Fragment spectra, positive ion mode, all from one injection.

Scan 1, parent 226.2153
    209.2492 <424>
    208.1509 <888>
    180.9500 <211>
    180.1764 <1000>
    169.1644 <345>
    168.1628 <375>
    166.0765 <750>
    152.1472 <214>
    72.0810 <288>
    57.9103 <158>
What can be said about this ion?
Ion formula probably C14H28NO+. Some main peaks are unassigned, so the spectrum may be mixed. RT = 77.7 min

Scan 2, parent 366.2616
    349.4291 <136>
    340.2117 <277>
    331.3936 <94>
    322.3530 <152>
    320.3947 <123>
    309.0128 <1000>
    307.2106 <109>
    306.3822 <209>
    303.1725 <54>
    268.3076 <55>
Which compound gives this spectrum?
Ion formula probably C21H36NO4+. A better scan would help confirm this. Some main peaks are unassigned, so the spectrum may be mixed. RT = 77.1 min

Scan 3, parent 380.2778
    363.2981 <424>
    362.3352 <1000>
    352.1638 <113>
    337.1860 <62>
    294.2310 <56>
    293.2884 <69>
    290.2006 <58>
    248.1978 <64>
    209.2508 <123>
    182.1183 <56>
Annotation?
Ion formula probably C22H38NO4+. A better scan would help confirm this. RT = 77.0 min

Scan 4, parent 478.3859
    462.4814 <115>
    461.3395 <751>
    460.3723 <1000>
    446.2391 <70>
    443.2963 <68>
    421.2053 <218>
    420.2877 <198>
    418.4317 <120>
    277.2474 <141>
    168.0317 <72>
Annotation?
Ion formula probably C29H52NO4+. A better scan would help confirm this. RT = 77.2 min

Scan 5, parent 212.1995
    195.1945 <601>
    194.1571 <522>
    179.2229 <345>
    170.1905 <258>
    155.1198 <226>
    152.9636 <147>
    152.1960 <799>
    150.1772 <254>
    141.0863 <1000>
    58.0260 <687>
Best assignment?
Ion formula probably C13H26NO+. Some main peaks are unassigned, so the spectrum may be mixed. RT = 77.1 min

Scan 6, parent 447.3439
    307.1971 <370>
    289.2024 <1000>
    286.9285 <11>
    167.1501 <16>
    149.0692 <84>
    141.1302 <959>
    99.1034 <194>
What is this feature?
Ion formula probably C28H47O4+. A better scan would help confirm this. Some main peaks are unassigned, so the spectrum may be mixed. RT = 76.8 min

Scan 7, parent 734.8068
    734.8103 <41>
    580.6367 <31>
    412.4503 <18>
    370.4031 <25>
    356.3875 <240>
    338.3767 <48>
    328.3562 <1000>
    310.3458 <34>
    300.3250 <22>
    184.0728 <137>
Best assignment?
Formula candidates: C50H104NO+ 0.80. Assuming C50H104NO+: fragment formulas: 356.3875 C23H50NO+, 338.3767 C23H48N+, 328.3562 C21H46NO+. RT = 77.0 min

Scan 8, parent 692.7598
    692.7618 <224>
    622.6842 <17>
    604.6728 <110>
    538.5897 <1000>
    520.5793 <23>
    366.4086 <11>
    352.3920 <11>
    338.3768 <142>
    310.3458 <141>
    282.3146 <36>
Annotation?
Likely inorganic or metal-containing ion. A better scan would help confirm this. Confidence 0.78. RT = 77.7 min

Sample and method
Organism: Homo sapiens
Instrument: LTQ Orbitrap Velos
Study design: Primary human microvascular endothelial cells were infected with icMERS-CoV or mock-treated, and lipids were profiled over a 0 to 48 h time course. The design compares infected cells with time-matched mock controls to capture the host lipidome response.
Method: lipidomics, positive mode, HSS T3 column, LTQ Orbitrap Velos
Treatment: icMERS-CoV infection
Time: 48 h
Material: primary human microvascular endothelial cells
Extract: MPLEx chloroform phase (lipids)
Study: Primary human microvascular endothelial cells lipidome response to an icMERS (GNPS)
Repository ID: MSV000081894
